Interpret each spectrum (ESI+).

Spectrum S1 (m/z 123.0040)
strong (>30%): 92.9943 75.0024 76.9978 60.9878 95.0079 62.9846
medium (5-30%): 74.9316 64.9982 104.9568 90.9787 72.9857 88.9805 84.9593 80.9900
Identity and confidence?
Neutral losses: CO to 95.0079, CH2O to 92.9943, CH4O to 90.9787, CH2O2 to 76.9978. Retention time: 40 s.

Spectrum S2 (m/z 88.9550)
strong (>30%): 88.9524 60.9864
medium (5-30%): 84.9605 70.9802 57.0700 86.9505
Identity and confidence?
Reads as inorganic or metal-containing ion. (p = 0.80). Retention time: 7 s.

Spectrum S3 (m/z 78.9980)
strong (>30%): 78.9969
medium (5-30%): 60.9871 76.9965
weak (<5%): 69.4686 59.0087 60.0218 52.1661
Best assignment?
Reads as inorganic or metal-containing ion. (p = 0.80). Retention time: 32 s.

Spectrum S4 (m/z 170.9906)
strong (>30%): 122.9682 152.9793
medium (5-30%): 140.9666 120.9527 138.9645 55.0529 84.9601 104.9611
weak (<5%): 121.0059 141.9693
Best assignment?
Reads as inorganic or metal-containing ion. (p = 0.80). Retention time: 35 s.

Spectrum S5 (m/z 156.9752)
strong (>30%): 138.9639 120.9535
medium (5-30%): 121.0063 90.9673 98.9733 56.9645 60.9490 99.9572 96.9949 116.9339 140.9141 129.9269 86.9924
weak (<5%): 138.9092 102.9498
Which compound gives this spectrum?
Reads as inorganic or metal-containing ion. (p = 0.80). Retention time: 20 s.

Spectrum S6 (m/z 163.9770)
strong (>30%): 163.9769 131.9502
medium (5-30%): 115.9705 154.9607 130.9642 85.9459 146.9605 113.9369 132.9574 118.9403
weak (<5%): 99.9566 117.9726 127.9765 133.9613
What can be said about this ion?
Reads as inorganic or metal-containing ion. (p = 0.80). Retention time: 43 s.

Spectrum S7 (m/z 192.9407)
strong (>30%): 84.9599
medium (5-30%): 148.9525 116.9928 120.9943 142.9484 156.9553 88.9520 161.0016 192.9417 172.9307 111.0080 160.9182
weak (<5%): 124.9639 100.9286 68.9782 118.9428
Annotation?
Reads as inorganic or metal-containing ion. This scan alone may not settle the call. (p = 0.76). Retention time: 16 s.

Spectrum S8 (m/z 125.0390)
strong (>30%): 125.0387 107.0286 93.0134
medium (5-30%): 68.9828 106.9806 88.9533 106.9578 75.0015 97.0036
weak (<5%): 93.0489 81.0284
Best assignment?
Likely aluminium adduct ion: AlC2H10O4+. (p = 0.79). Retention time: 40 s.

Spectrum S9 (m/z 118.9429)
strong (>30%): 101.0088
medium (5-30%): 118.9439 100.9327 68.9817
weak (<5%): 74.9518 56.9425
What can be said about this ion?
Reads as inorganic or metal-containing ion. (p = 0.80). Retention time: 14 s.

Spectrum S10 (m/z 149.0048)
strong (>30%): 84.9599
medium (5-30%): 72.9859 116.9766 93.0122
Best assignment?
Reads as inorganic or metal-containing ion. (p = 0.80). Retention time: 36 s.

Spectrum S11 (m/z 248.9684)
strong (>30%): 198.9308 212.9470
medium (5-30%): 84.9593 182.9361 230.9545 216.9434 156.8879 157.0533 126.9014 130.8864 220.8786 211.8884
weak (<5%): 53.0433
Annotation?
Reads as inorganic or metal-containing ion. (p = 0.80). Retention time: 38 s.

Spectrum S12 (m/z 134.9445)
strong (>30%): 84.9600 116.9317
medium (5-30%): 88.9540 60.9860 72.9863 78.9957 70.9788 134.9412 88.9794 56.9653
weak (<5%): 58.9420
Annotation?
Reads as inorganic or metal-containing ion. (p = 0.80). Retention time: 6 s.

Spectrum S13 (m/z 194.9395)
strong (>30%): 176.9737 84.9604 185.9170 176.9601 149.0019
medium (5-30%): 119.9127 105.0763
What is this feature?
Reads as inorganic or metal-containing ion. This scan alone may not settle the call. (p = 0.74). Retention time: 13 s.

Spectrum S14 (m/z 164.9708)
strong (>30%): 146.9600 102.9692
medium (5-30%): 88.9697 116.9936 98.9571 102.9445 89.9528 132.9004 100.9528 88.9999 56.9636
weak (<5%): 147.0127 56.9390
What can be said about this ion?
Reads as inorganic or metal-containing ion. (p = 0.80). Retention time: 36 s.

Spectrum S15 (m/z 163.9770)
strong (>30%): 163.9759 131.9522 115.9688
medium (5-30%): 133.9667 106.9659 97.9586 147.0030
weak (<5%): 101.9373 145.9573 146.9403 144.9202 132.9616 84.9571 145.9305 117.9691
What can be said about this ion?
Reads as inorganic or metal-containing ion. (p = 0.80). Retention time: 9 s.

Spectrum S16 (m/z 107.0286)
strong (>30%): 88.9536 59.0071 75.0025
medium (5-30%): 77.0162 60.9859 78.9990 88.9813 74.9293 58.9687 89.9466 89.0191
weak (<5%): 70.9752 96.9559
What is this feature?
Neutral losses: H2O to 89.0191, CH4O to 75.0025, C2H6O to 60.9859. Retention time: 37 s.

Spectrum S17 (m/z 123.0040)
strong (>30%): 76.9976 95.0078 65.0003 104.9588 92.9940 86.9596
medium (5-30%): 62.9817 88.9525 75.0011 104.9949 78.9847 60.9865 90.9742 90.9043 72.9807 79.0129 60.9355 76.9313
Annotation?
Neutral losses: CO to 95.0078, CH2O to 92.9940, CH2O2 to 76.9976, C2H4O2 to 62.9817. Retention time: 10 s.

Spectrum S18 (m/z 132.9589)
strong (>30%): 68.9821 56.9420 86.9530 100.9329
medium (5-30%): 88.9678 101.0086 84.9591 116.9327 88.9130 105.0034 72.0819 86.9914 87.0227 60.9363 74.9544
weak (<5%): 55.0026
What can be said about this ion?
Reads as inorganic or metal-containing ion. (p = 0.80). Retention time: 40 s.

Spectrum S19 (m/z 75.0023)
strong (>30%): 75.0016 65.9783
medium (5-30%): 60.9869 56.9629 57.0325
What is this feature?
Reads as inorganic or metal-containing ion. This scan alone may not settle the call. (p = 0.76). Retention time: 43 s.

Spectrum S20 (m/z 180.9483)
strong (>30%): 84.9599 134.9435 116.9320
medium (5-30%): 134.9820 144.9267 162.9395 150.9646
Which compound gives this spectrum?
Reads as inorganic or metal-containing ion. (p = 0.80). Retention time: 34 s.

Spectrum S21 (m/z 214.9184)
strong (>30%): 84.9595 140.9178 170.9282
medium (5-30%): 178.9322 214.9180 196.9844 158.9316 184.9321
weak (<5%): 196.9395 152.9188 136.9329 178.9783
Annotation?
Reads as inorganic or metal-containing ion. (p = 0.80). Retention time: 7 s.

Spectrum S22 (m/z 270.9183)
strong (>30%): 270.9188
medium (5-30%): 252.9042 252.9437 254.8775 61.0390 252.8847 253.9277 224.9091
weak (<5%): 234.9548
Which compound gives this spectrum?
Reads as inorganic or metal-containing ion. This scan alone may not settle the call. (p = 0.78). Retention time: 15 s.

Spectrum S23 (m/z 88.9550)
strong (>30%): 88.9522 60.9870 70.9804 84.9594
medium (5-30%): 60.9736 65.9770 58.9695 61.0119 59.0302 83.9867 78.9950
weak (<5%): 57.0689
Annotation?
Reads as inorganic or metal-containing ion. (p = 0.80). Retention time: 38 s.

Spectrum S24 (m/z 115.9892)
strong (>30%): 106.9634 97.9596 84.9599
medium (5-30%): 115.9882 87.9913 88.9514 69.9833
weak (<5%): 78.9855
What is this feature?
Reads as inorganic or metal-containing ion. (p = 0.80). Retention time: 22 s.

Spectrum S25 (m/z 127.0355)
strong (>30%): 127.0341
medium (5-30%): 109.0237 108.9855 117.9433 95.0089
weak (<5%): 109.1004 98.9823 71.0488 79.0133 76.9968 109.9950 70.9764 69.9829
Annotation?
Likely magnesium adduct ion: MgC3H7N2O2+. This scan alone may not settle the call. (p = 0.59). Retention time: 7 s.

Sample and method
Organism or sample type: Mus musculus
Mass spectrometer: 6545 Q-TOF LC/MS
Run details: latitude and longitude as deposited: 40.00 N, 83.02 W; treatment: untreated; material: bronchoalveolar lavage fluid; health: healthy; extract: chloroform-methanol-water (1:3:1)
Study: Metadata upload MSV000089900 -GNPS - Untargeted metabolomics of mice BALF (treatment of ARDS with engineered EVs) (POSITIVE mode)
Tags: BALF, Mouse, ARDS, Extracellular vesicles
